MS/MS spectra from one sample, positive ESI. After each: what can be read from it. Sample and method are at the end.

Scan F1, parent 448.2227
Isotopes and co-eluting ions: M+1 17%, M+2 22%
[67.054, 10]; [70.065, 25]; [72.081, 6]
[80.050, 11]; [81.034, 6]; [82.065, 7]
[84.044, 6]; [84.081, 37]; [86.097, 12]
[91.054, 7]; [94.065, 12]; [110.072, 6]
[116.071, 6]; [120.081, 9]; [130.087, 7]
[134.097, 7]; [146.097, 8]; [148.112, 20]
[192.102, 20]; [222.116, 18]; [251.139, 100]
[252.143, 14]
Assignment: Fragments with one fitting formula: 148.112 C10H14N+, 146.097 C10H12N+, 134.097 C9H12N+, 130.087 C6H12NO2+, 120.081 C8H10N+, 116.071 C5H10NO2+, 110.072 C5H8N3+, 94.065 C6H8N+, 91.054 C7H7+, 86.097 C5H12N+, 84.081 C5H10N+, 84.044 C4H6NO+, 82.065 C5H8N+, 81.034 C5H5O+, 80.050 C5H6N+, 72.081 C4H10N+, 70.065 C4H8N+, 67.054 C5H7+. Often a marker: 84.081 (lysine or pipecolate immonium), 70.065 (proline immonium); isomers are possible. Formula: undetermined. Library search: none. It comes off at 8.8 min. Collision energy 53.

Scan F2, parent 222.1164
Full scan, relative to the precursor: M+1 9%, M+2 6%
[83.086, 15] <C6H11+>; [108.044, 2] <C6H6NO+>; [120.081, 7] <C8H10N+>
[123.011, 10] <C3H7O3S+ (loss of C6H13N)>; [140.038, 58] <C3H10NO3S+ (loss of C6H10)>; [148.076, 3]
[166.087, 3]; [222.116, 100] <C9H20NO3S+ (precursor)>
Assignment: Tentatively CAPS, O=S(=O)(O)CCCNC1CCCCC1 (C9H19NO3S, [M+H]+). Class: Organic sulfonic acids and derivatives. (p = 0.67). It comes off at 8.8 min. Collision energy 53.
Structure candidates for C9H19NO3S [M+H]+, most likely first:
- CAPS, O=S(=O)(O)CCCNC1CCCCC1: 0.67
- not listed: 0.33

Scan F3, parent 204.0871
[67.054, 21] <C5H7+>; [68.050, 7] <C4H6N+>; [69.070, 8] <C5H9+>
[70.065, 10] <C4H8N+>; [79.054, 10] <C6H7+>; [81.034, 9] <C5H5O+>
[84.045, 8] <C4H6NO+>; [88.039, 12] <C3H6NO2+>; [95.049, 18] <C6H7O+>
[112.112, 20]; [123.044, 24] <C7H7O2+ (loss of CH7NO3)>; [123.079, 26]
[130.050, 8] <C5H8NO3+ (loss of C3H6O2)>; [130.087, 12] <C6H12NO2+ (loss of C2H2O3)>; [141.055, 10] <C7H9O3+ (loss of CH5NO2)>
[144.102, 10]; [158.118, 100]; [159.122, 8]
[167.034, 7]; [169.050, 18] <C8H9O4+ (loss of H2O + NH3)>; [187.061, 19] <C8H11O5+ (loss of NH3)>
[204.090, 7]
Assignment: Best ion formula, uncertain: C8H14NO5+. (p = 0.86) The spectrum may be mixed. It comes off at 8.9 min. Collision energy 53.

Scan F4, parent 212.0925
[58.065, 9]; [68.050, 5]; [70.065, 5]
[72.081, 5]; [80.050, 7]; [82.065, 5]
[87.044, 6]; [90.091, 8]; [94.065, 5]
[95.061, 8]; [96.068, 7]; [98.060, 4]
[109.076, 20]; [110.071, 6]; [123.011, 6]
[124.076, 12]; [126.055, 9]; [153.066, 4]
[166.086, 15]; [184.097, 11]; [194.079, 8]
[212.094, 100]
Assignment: Mass differences fit CO to 184.097, CH2O2 to 166.086, C5H8O4 to 80.050. Fragments with one fitting formula: 153.066 C7H9N2O2+, 126.055 C6H8NO2+, 124.076 C7H10NO+, 110.071 C5H8N3+, 109.076 C6H9N2+, 98.060 C5H8NO+, 95.061 C5H7N2+, 94.065 C6H8N+, 90.091 C4H12NO+, 87.044 C4H7O2+, 82.065 C5H8N+, 80.050 C5H6N+, 72.081 C4H10N+, 70.065 C4H8N+, 68.050 C4H6N+, 58.065 C3H8N+. Often a marker: 110.071 (histidine immonium), 70.065 (proline immonium); isomers are possible. Formula: undetermined. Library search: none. The spectrum may be mixed. It comes off at 8.6 min. Collision energy 53.

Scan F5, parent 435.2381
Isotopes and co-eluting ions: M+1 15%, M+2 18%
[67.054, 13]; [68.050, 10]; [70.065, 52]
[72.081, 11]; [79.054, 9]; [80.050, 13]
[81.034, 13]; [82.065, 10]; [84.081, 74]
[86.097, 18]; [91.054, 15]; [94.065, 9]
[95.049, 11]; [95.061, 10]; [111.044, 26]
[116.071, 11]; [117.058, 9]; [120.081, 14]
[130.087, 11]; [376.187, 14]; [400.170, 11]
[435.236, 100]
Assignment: Fragments with one fitting formula: 130.087 C6H12NO2+, 120.081 C8H10N+, 116.071 C5H10NO2+, 111.044 C6H7O2+, 95.061 C5H7N2+, 95.049 C6H7O+, 94.065 C6H8N+, 91.054 C7H7+, 86.097 C5H12N+, 84.081 C5H10N+, 82.065 C5H8N+, 81.034 C5H5O+, 80.050 C5H6N+, 79.054 C6H7+, 72.081 C4H10N+, 70.065 C4H8N+, 68.050 C4H6N+, 67.054 C5H7+. Often a marker: 120.081 (phenylalanine immonium), 91.054 (benzyl or tropylium), 86.097 (leucine or isoleucine immonium); isomers are possible. Formula: undetermined. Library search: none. It comes off at 8.8 min. Collision energy 53.

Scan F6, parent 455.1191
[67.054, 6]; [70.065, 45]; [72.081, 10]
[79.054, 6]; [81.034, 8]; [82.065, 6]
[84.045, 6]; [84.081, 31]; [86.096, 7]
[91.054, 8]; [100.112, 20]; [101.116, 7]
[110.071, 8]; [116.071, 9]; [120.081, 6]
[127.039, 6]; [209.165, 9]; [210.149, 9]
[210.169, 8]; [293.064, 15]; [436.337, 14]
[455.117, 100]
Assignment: Fragments with one fitting formula: 127.039 C6H7O3+, 120.081 C8H10N+, 116.071 C5H10NO2+, 110.071 C5H8N3+, 100.112 C6H14N+, 91.054 C7H7+, 86.096 C5H12N+, 84.081 C5H10N+, 84.045 C4H6NO+, 82.065 C5H8N+, 81.034 C5H5O+, 79.054 C6H7+, 72.081 C4H10N+, 70.065 C4H8N+, 67.054 C5H7+. Often a marker: 110.071 (histidine immonium), 91.054 (benzyl or tropylium), 86.096 (leucine or isoleucine immonium); isomers are possible. Tentative formulas, best first: C14H24N4O11P+ (score 0.21, explains 86%). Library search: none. The spectrum may be mixed. It comes off at 8.8 min. Collision energy 53.

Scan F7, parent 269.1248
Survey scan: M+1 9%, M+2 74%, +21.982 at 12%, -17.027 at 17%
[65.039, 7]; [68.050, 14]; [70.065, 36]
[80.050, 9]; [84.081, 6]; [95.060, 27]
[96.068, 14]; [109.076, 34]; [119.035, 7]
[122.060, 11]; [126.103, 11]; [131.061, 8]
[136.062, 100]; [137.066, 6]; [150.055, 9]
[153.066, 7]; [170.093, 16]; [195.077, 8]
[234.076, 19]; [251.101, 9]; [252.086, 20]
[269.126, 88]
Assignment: Fragments with one fitting formula: 170.093 C7H12N3O2+, 153.066 C7H9N2O2+, 136.062 C5H6N5+, 131.061 C8H7N2+, 126.103 C6H12N3+, 122.060 C7H8NO+, 119.035 C5H3N4+, 109.076 C6H9N2+, 95.060 C5H7N2+, 84.081 C5H10N+, 80.050 C5H6N+, 70.065 C4H8N+, 68.050 C4H6N+, 65.039 C5H5+. Often a marker: 136.062 (protonated adenine), 70.065 (proline immonium); isomers are possible. Formula: undetermined. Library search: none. It comes off at 8.8 min. Collision energy 53.

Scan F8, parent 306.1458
[65.039, 14] <C5H5+>; [70.065, 14] <C4H8N+>; [79.054, 7] <C6H7+>
[81.034, 12] <C5H5O+>; [83.060, 13] <C4H7N2+>; [84.081, 19] <C5H10N+>
[91.054, 48] <C7H7+>; [93.045, 7] <C5H5N2+>; [95.049, 8] <C6H7O+>
[100.076, 8] <C5H10NO+>; [110.071, 44] <C5H8N3+>; [119.049, 7] <C8H7O+>
[126.092, 7] <C7H12NO+>; [127.039, 17] <C6H7O3+>; [132.084, 11]
[145.050, 8] <C6H9O4+>; [146.081, 6] <C6H12NO3+>; [151.076, 74] <C9H11O2+>
[152.080, 7]; [156.077, 100] <C6H10N3O2+>; [157.081, 6]
[288.145, 19]
Assignment: Likely formula C15H19N3O4 ([M+H]+, ion C15H20N3O4+). Class: Carboxylic acids and derivatives. (p = 0.90) The spectrum may be mixed. It comes off at 8.9 min. Collision energy 53.
Structure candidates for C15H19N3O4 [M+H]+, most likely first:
- COc1cc(C(C)NC(Cc2cnc[nH]2)C(=O)O)ccc1O (in silico): 0.16
- not listed: 0.84

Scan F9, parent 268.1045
[68.050, 8] <C4H6N+>; [70.065, 19] <C4H8N+>; [84.081, 11] <C5H10N+>
[95.061, 17] <C5H7N2+>; [96.045, 6] <C5H6NO+>; [96.068, 11]
[109.076, 19] <C6H9N2+>; [119.035, 7] <C5H3N4+>; [126.103, 7] <C6H12N3+>
[130.086, 5] <C6H12NO2+>; [131.061, 6] <C8H7N2+>; [136.062, 100] <C5H6N5+>
[137.046, 6] <C5H5N4O+>; [137.067, 4]; [149.071, 5] <C8H9N2O+>
[160.087, 8] <C9H10N3+>; [170.093, 8] <C7H12N3O2+ (loss of C3H2N2O2)>; [250.118, 7]
[251.102, 6]
Assignment: [M+H]+ of C10H13N5O4; probably Adenosine, Nc1ncnc2c1ncn2C1OC(CO)C(O)C1O or a near isomer. (p = 0.83) The spectrum may be mixed. It comes off at 8.7 min. Collision energy 53.
Structure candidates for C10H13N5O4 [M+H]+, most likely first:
- Adenosine, Nc1ncnc2c1ncn2C1OC(CO)C(O)C1O: 0.46
- 4-(6-aminopurin-9-yl)-2-(hydroxymethyl)oxolane-3,4-diol, Nc1ncnc2c1ncn2C1(O)COC(CO)C1O: 0.03
- not listed: 0.51

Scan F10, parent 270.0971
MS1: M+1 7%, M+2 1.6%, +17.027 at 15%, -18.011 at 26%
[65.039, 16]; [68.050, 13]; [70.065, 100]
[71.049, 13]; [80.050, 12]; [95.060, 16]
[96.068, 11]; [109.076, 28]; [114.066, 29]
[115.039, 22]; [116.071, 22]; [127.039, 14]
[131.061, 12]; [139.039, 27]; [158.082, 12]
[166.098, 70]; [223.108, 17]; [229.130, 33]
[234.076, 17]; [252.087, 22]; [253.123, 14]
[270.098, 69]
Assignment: Mass differences fit H2O to 252.087, 2 H2O to 234.076. Fragments with one fitting formula: 166.098 C8H12N3O+, 158.082 C7H12NO3+, 139.039 C7H7O3+, 131.061 C8H7N2+, 127.039 C6H7O3+, 116.071 C5H10NO2+, 115.039 C5H7O3+, 114.066 C4H8N3O+, 109.076 C6H9N2+, 95.060 C5H7N2+, 80.050 C5H6N+, 71.049 C4H7O+, 70.065 C4H8N+, 68.050 C4H6N+, 65.039 C5H5+. Often a marker: 70.065 (proline immonium); isomers are possible. Formula: undetermined. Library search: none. It comes off at 8.7 min. Collision energy 53.

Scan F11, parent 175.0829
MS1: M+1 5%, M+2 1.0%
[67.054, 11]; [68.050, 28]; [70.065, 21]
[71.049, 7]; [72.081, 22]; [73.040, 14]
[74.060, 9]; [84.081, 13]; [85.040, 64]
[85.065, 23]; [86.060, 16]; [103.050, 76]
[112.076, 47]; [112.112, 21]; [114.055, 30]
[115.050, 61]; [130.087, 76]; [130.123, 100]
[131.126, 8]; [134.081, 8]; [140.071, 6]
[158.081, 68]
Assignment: Best ion formula, uncertain: C5H11N4O3+. It comes off at 8.8 min. Collision energy 53.

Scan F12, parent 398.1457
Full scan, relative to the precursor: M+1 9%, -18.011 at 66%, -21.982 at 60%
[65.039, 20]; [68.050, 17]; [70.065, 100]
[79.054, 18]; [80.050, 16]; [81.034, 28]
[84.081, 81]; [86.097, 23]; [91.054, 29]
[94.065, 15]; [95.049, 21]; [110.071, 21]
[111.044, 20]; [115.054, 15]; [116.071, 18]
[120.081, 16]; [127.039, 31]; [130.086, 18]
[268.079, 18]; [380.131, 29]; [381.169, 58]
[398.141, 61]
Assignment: Fragments with one fitting formula: 130.086 C6H12NO2+, 127.039 C6H7O3+, 120.081 C8H10N+, 116.071 C5H10NO2+, 115.054 C9H7+, 111.044 C6H7O2+, 110.071 C5H8N3+, 95.049 C6H7O+, 94.065 C6H8N+, 91.054 C7H7+, 86.097 C5H12N+, 84.081 C5H10N+, 81.034 C5H5O+, 80.050 C5H6N+, 79.054 C6H7+, 70.065 C4H8N+, 68.050 C4H6N+, 65.039 C5H5+. Often a marker: 120.081 (phenylalanine immonium), 110.071 (histidine immonium), 91.054 (benzyl or tropylium); isomers are possible. Formula: undetermined. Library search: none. It comes off at 9.0 min. Collision energy 53.

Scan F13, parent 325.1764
[65.039, 11] <C5H5+>; [67.054, 13] <C5H7+>; [68.050, 12] <C4H6N+>
[70.065, 100] <C4H8N+>; [80.050, 16] <C5H6N+>; [81.034, 13] <C5H5O+>
[84.045, 22] <C4H6NO+>; [84.081, 42] <C5H10N+>; [91.054, 20] <C7H7+>
[95.049, 11] <C6H7O+>; [96.045, 13] <C5H6NO+>; [107.049, 11] <C7H7O+>
[111.044, 13] <C6H7O2+>; [116.071, 48] <C5H10NO2+>; [126.055, 11] <C6H8NO2+>
[127.039, 11] <C6H7O3+>; [130.086, 16] <C6H12NO2+>; [181.098, 18] <C9H13N2O2+>
[209.093, 15] <C10H13N2O3+>; [307.134, 44]; [308.110, 16]
[325.177, 54] <C16H25N2O5+ (precursor)>
Assignment: Best ion formula, uncertain: C16H25N2O5+. (p = 0.59) The spectrum may be mixed. It comes off at 8.7 min. Collision energy 53.

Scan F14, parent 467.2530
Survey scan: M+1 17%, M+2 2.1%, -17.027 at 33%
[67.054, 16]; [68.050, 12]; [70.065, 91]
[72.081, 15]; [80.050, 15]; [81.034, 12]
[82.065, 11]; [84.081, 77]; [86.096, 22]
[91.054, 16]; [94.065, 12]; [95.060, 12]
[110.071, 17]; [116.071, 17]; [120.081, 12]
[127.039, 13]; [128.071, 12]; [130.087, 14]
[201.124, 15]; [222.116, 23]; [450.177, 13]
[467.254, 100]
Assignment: Fragments with one fitting formula: 130.087 C6H12NO2+, 128.071 C6H10NO2+, 127.039 C6H7O3+, 120.081 C8H10N+, 116.071 C5H10NO2+, 110.071 C5H8N3+, 95.060 C5H7N2+, 94.065 C6H8N+, 91.054 C7H7+, 86.096 C5H12N+, 84.081 C5H10N+, 82.065 C5H8N+, 81.034 C5H5O+, 80.050 C5H6N+, 72.081 C4H10N+, 70.065 C4H8N+, 68.050 C4H6N+, 67.054 C5H7+. Often a marker: 110.071 (histidine immonium), 91.054 (benzyl or tropylium), 86.096 (leucine or isoleucine immonium); isomers are possible. Formula: undetermined. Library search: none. It comes off at 8.8 min. Collision energy 53.

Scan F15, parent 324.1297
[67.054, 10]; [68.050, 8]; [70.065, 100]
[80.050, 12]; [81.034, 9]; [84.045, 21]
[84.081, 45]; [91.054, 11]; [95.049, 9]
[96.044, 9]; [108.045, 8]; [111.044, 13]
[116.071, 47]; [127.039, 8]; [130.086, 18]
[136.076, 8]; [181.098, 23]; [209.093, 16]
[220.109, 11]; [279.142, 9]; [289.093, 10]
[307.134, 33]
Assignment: Fragments with one fitting formula: 130.086 C6H12NO2+, 127.039 C6H7O3+, 116.071 C5H10NO2+, 111.044 C6H7O2+, 108.045 C6H6NO+, 96.044 C5H6NO+, 95.049 C6H7O+, 91.054 C7H7+, 84.081 C5H10N+, 84.045 C4H6NO+, 81.034 C5H5O+, 80.050 C5H6N+, 70.065 C4H8N+, 68.050 C4H6N+, 67.054 C5H7+. Often a marker: 84.081 (lysine or pipecolate immonium), 84.045 (glutamate or glutamine fragment), 70.065 (proline immonium); isomers are possible. Tentative formulas, best first: C12H22NO9+ (score 0.49, explains 75%). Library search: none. The spectrum may be mixed. It comes off at 8.7 min. Collision energy 53.

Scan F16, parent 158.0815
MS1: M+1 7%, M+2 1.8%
[68.050, 4] <C4H6N+ (loss of C3H6O3)>; [70.065, 100] <C4H8N+ pyrrolinium (proline/pyrrolidine immonium)>; [71.069, 5]
[84.081, 5] <C5H10N+ (loss of C2H2O3)>; [98.060, 16] <C5H8NO+ (loss of C2H4O2)>; [112.076, 73] <C6H10NO+ (loss of CH2O2)>
[113.079, 5]; [116.071, 20] <C5H10NO2+ (loss of C2H2O)>; [140.071, 7] <C7H10NO2+ (loss of H2O)>
[158.081, 18] <C7H12NO3+ (precursor)>
Assignment: Likely N-acetylproline, CC(=O)N1CCCC1C(=O)O (C7H11NO3, [M+H]+). Class: Carboxylic acids and derivatives. (p = 0.81). It comes off at 8.9 min. Collision energy 53.
Structure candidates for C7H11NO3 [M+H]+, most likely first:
- N-acetylproline, CC(=O)N1CCCC1C(=O)O: 0.81
- not listed: 0.19

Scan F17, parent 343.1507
[68.050, 8] <C4H6N+>; [70.065, 100] <C4H8N+>; [79.054, 9] <C6H7+>
[80.050, 9] <C5H6N+>; [81.034, 11] <C5H5O+>; [82.065, 9] <C5H8N+>
[84.081, 18] <C5H10N+>; [86.097, 15] <C5H12N+>; [91.054, 11] <C7H7+>
[94.065, 8] <C6H8N+>; [95.049, 10] <C6H7O+>; [116.071, 18] <C5H10NO2+>
[162.092, 10] <C10H12NO+>; [171.092, 8] <C11H11N2+>; [178.086, 11] <C10H12NO2+>
[185.092, 8] <C8H13N2O3+>; [206.081, 12] <C11H12NO3+>; [224.092, 11] <C11H14NO4+>
[300.208, 13]; [324.144, 10]; [325.142, 20]
[343.155, 43]
Assignment: Best ion formula, uncertain: C15H23N2O7+. This spectrum alone may not be enough to confirm it. (p = 0.77) The spectrum may be mixed. It comes off at 8.9 min. Collision energy 53.

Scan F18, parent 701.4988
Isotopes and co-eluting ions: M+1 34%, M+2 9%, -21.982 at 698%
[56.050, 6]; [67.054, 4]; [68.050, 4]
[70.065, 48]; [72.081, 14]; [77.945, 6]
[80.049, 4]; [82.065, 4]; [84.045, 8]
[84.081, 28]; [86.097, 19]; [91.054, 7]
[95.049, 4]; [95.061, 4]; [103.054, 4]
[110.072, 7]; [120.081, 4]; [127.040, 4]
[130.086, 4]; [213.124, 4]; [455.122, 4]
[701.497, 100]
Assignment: Fragments with one fitting formula: 130.086 C6H12NO2+, 127.040 C6H7O3+, 120.081 C8H10N+, 110.072 C5H8N3+, 103.054 C8H7+, 95.061 C5H7N2+, 95.049 C6H7O+, 91.054 C7H7+, 86.097 C5H12N+, 84.081 C5H10N+, 84.045 C4H6NO+, 82.065 C5H8N+, 80.049 C5H6N+, 72.081 C4H10N+, 70.065 C4H8N+, 68.050 C4H6N+, 67.054 C5H7+, 56.050 C3H6N+. Often a marker: 110.072 (histidine immonium), 86.097 (leucine or isoleucine immonium), 84.081 (lysine or pipecolate immonium); isomers are possible. Formula: undetermined. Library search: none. It comes off at 8.7 min. Collision energy 53.

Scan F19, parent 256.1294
[70.065, 22] <C4H8N+>; [80.050, 20] <C5H6N+>; [81.034, 100] <C5H5O+>
[84.081, 8] <C5H10N+>; [94.065, 12] <C6H8N+>; [108.044, 17] <C6H6NO+>
[110.071, 12] <C5H8N3+>; [111.055, 8] <C5H7N2O+>; [124.076, 10] <C7H10NO+>
[126.055, 9] <C6H8NO2+>; [128.071, 10] <C6H10NO2+>; [152.071, 30] <C8H10NO2+>
[154.086, 24] <C8H12NO2+>; [179.082, 15] <C9H11N2O2+ (loss of C2H7NO2)>; [180.066, 65] <C9H10NO3+ (loss of C2H8N2O)>
[194.082, 28] <C10H12NO3+ (loss of CH6N2O)>; [197.092, 47] <C9H13N2O3+ (loss of C2H5NO)>; [204.066, 24]
[220.096, 11]; [222.076, 73]; [238.107, 20]
[239.104, 22]
Assignment: Best ion formula, uncertain: C11H18N3O4+. (p = 0.57) The spectrum may be mixed. It comes off at 8.9 min. Collision energy 53.

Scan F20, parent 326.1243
[65.039, 19] <C5H5+>; [67.054, 27] <C5H7+>; [68.050, 18] <C4H6N+>
[70.065, 100] <C4H8N+>; [79.054, 16] <C6H7+>; [80.050, 30] <C5H6N+>
[81.034, 28] <C5H5O+>; [84.081, 95] <C5H10N+>; [91.054, 32] <C7H7+>
[95.049, 17] <C6H7O+>; [96.044, 27] <C5H6NO+>; [107.049, 24] <C7H7O+>
[108.045, 16] <C6H6NO+>; [110.071, 16]; [116.071, 33] <C5H10NO2+>
[126.055, 26] <C6H8NO2+>; [130.086, 35] <C6H12NO2+>; [279.137, 17]
[307.135, 65]; [308.110, 33]; [309.147, 29]
[326.126, 65] <C15H20NO7+ (precursor)>
Assignment: Best ion formula, uncertain: C15H20NO7+. This spectrum alone may not be enough to confirm it. (p = 0.68) The spectrum may be mixed. It comes off at 8.7 min. Collision energy 53.
Structure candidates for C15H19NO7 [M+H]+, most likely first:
- O=C(O)CCCC(NC(Cc1ccc(O)cc1)C(=O)O)C(=O)O: 0.18
- CC(=O)OC(C)C(NC(Cc1ccc(O)cc1)C(=O)O)C(=O)O: 0.12
- not listed: 0.70

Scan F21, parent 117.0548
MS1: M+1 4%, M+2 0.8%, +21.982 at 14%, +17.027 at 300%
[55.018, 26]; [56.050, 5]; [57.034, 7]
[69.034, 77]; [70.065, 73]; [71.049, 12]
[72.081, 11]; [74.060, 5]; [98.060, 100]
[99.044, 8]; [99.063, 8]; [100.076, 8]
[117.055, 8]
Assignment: Mass differences fit CH2O2 to 71.049. Fragments with one fitting formula: 99.044 C5H7O2+, 71.049 C4H7O+, 69.034 C4H5O+, 57.034 C3H5O+, 55.018 C3H3O+. Formula: undetermined. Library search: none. It comes off at 8.8 min. Collision energy 53.

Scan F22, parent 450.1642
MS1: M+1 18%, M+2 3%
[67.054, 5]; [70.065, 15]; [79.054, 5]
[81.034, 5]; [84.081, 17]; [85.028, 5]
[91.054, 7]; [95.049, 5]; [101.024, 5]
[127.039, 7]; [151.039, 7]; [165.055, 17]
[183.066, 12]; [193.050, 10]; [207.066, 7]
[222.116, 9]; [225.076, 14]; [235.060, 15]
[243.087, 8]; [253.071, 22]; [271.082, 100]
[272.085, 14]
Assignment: Fragments with one fitting formula: 127.039 C6H7O3+, 95.049 C6H7O+, 91.054 C7H7+, 85.028 C4H5O2+, 84.081 C5H10N+, 79.054 C6H7+, 70.065 C4H8N+. Often a marker: 84.081 (lysine or pipecolate immonium); isomers are possible. Tentative formulas, best first: C17H29N3O9P+ (score 0.41, explains 100%); C15H32NO12S+ (score 0.16, explains 95%). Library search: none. It comes off at 8.9 min. Collision energy 53.

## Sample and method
Organism listed for the study: Mus musculus
Instrument: Thermo Q Exactive Orbitrap
Sample: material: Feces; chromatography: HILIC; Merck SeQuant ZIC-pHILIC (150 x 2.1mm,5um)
Title: Human to mouse microbiota transfer model demonstrates disease-modifying effects of the short-chain fatty acid biotherapy modified microbiota
